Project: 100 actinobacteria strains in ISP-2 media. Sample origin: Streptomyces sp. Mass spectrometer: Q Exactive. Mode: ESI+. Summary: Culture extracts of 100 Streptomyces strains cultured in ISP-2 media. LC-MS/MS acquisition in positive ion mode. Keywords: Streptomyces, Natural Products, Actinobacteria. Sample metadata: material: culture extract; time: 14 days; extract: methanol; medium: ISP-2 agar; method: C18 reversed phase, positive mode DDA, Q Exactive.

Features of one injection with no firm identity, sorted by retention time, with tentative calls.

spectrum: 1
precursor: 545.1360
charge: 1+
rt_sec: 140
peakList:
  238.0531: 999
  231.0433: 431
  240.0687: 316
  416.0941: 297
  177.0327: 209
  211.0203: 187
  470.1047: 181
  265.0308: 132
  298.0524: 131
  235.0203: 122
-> Losses from the precursor: C2H5NO2 to 470.1047, C5H7NO3 to 416.0941. Formula candidates: C20H25N4O14+ 0.10.

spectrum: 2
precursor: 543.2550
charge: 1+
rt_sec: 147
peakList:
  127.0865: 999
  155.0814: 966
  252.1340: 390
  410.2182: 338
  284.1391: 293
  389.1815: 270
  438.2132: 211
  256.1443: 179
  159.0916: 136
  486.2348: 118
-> By mass alone: 159.0916 C10H11N2+.

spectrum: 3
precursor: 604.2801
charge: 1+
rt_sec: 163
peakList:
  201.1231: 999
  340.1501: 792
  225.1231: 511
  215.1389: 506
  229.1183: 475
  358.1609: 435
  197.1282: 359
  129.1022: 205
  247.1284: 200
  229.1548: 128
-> Not annotated.
